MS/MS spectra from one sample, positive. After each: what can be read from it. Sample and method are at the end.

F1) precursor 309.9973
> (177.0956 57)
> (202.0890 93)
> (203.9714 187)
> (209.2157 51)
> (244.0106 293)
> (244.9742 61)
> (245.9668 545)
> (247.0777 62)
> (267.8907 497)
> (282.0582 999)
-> Reads as inorganic or metal-containing ion. This scan alone may not settle the call. Confidence 0.78. Retention time: 1.3 min. Collision energy 35.

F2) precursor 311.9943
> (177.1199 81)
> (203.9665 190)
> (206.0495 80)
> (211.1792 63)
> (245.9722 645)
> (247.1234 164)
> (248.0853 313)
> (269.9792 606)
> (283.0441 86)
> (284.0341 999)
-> Reads as metal adduct ion. This scan alone may not settle the call. Confidence 0.69. Retention time: 1.4 min. Collision energy 35.

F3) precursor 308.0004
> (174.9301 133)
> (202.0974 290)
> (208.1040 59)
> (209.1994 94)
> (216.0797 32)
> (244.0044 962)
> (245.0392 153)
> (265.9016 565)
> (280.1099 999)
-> Reads as inorganic or metal-containing ion. This scan alone may not settle the call. Confidence 0.78. Retention time: 1.4 min. Collision energy 35.

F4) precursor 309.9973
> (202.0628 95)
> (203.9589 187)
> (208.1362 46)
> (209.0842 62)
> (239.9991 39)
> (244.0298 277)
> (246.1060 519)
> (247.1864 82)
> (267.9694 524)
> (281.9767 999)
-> Reads as inorganic or metal-containing ion. This scan alone may not settle the call. Confidence 0.78. Retention time: 1.4 min. Collision energy 35.

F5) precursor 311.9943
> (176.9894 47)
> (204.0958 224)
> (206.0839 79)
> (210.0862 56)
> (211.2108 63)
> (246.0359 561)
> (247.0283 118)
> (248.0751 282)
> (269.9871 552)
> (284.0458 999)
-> Reads as metal adduct ion. This scan alone may not settle the call. Confidence 0.69. Retention time: 1.4 min. Collision energy 35.

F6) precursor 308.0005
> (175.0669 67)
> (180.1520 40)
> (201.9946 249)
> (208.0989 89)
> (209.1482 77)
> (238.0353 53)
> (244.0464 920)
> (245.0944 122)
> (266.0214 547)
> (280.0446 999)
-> Reads as inorganic or metal-containing ion. This scan alone may not settle the call. Confidence 0.78. Retention time: 1.4 min. Collision energy 35.

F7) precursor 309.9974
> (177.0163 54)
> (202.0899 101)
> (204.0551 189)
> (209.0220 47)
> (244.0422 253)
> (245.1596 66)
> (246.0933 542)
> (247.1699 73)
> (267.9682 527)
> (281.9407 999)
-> Reads as inorganic or metal-containing ion. This scan alone may not settle the call. Confidence 0.78. Retention time: 1.4 min. Collision energy 35.

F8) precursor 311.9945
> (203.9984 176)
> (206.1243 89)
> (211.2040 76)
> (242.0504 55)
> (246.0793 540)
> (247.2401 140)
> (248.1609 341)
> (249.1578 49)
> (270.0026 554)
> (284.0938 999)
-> Reads as metal adduct ion. This scan alone may not settle the call. Confidence 0.69. Retention time: 1.4 min. Collision energy 35.

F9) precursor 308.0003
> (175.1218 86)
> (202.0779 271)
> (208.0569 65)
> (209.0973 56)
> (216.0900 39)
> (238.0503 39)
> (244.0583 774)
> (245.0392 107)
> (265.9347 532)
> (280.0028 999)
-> Reads as inorganic or metal-containing ion. This scan alone may not settle the call. Confidence 0.78. Retention time: 1.4 min. Collision energy 35.

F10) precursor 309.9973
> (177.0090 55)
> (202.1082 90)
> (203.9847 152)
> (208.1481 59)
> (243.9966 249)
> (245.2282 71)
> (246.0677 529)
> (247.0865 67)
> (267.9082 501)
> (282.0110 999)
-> Reads as inorganic or metal-containing ion. This scan alone may not settle the call. Confidence 0.78. Retention time: 1.4 min. Collision energy 35.

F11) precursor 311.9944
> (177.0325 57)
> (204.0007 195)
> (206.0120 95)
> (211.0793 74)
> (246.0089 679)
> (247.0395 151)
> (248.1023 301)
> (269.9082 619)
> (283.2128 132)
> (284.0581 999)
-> Reads as metal adduct ion. This scan alone may not settle the call. Confidence 0.69. Retention time: 1.4 min. Collision energy 35.

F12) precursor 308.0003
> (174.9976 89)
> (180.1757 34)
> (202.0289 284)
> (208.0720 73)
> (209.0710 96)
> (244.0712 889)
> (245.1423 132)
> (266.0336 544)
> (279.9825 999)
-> Reads as inorganic or metal-containing ion. This scan alone may not settle the call. Confidence 0.78. Retention time: 1.5 min. Collision energy 35.

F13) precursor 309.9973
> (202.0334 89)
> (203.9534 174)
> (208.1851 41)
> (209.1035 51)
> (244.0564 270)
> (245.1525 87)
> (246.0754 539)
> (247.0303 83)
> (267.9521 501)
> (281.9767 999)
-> Reads as metal adduct ion. Confidence 0.61. Retention time: 1.5 min. Collision energy 35.

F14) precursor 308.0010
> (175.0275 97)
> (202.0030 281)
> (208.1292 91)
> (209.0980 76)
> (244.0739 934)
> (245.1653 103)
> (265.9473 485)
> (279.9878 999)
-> Reads as inorganic or metal-containing ion. This scan alone may not settle the call. Confidence 0.78. Retention time: 1.5 min. Collision energy 35.

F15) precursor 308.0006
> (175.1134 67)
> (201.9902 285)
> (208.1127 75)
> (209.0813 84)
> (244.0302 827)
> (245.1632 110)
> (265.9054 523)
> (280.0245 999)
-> Reads as inorganic or metal-containing ion. This scan alone may not settle the call. Confidence 0.78. Retention time: 1.5 min. Collision energy 35.

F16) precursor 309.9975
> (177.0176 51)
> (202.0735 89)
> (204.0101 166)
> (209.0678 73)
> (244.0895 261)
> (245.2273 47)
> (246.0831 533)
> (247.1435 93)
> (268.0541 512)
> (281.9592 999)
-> Reads as inorganic or metal-containing ion. This scan alone may not settle the call. Confidence 0.78. Retention time: 1.5 min. Collision energy 35.

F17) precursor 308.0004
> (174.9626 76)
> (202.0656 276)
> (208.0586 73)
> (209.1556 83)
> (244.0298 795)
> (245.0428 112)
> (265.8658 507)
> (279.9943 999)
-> Reads as inorganic or metal-containing ion. This scan alone may not settle the call. Confidence 0.78. Retention time: 1.5 min. Collision energy 35.

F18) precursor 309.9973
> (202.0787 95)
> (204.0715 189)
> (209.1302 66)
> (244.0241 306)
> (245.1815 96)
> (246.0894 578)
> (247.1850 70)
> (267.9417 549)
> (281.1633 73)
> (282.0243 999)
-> Reads as inorganic or metal-containing ion. This scan alone may not settle the call. Confidence 0.78. Retention time: 1.6 min. Collision energy 35.

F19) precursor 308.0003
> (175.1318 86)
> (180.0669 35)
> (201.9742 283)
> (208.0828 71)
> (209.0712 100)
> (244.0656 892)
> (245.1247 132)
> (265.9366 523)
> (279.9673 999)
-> Reads as inorganic or metal-containing ion. This scan alone may not settle the call. Confidence 0.78. Retention time: 1.6 min. Collision energy 35.

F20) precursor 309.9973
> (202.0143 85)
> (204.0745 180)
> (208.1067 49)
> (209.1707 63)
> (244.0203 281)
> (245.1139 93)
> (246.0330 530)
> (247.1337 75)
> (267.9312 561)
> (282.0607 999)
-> Reads as inorganic or metal-containing ion. This scan alone may not settle the call. Confidence 0.78. Retention time: 1.6 min. Collision energy 35.

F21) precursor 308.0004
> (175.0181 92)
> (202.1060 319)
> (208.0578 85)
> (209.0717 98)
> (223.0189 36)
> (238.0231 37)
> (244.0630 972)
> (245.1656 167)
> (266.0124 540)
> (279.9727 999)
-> Reads as inorganic or metal-containing ion. This scan alone may not settle the call. Confidence 0.78. Retention time: 1.6 min. Collision energy 35.

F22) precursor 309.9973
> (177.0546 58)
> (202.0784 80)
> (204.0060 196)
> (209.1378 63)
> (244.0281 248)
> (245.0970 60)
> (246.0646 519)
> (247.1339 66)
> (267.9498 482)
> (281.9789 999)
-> Reads as inorganic or metal-containing ion. This scan alone may not settle the call. Confidence 0.78. Retention time: 1.6 min. Collision energy 35.

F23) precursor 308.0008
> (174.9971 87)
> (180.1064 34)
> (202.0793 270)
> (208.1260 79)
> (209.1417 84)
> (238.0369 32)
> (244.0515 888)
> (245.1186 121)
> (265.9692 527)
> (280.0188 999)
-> Reads as inorganic or metal-containing ion. This scan alone may not settle the call. Confidence 0.78. Retention time: 1.7 min. Collision energy 35.

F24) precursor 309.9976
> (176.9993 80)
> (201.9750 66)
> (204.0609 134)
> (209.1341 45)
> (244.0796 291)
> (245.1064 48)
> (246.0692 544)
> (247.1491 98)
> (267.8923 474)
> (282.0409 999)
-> Reads as inorganic or metal-containing ion. This scan alone may not settle the call. Confidence 0.78. Retention time: 1.7 min. Collision energy 35.

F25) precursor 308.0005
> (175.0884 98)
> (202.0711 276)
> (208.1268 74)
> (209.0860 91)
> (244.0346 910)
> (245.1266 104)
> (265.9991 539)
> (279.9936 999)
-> Reads as inorganic or metal-containing ion. This scan alone may not settle the call. Confidence 0.78. Retention time: 1.7 min. Collision energy 35.

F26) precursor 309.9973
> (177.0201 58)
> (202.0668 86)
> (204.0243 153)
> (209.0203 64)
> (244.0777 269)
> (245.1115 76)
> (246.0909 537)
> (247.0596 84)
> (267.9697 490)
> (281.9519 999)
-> Reads as inorganic or metal-containing ion. This scan alone may not settle the call. Confidence 0.78. Retention time: 1.7 min. Collision energy 35.

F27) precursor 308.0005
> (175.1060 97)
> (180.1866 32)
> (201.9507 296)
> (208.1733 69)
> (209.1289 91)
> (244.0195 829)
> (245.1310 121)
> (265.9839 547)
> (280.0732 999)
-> Reads as inorganic or metal-containing ion. This scan alone may not settle the call. Confidence 0.78. Retention time: 1.7 min. Collision energy 35.

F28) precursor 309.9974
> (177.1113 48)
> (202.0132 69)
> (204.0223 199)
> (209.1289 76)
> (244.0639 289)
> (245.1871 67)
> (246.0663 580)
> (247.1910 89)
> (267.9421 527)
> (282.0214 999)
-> Reads as inorganic or metal-containing ion. This scan alone may not settle the call. Confidence 0.78. Retention time: 1.7 min. Collision energy 35.

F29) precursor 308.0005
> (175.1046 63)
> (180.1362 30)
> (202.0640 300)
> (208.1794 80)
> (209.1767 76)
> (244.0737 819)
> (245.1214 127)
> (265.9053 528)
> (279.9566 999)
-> Reads as inorganic or metal-containing ion. This scan alone may not settle the call. Confidence 0.78. Retention time: 1.7 min. Collision energy 35.

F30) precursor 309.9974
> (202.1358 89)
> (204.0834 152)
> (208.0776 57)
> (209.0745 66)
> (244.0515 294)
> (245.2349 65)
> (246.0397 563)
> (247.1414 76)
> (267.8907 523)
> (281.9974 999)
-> Reads as inorganic or metal-containing ion. This scan alone may not settle the call. Confidence 0.78. Retention time: 1.7 min. Collision energy 35.

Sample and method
Species named by the depositors: Brassica oleracea var. capitata
Acquired on: LTQ-FT (Thermo Fisher Scientific)
Sample metadata: tissue: leaf; cultivar: Kinkei201gou; organism: Brassica oleracea var. capitata
Title: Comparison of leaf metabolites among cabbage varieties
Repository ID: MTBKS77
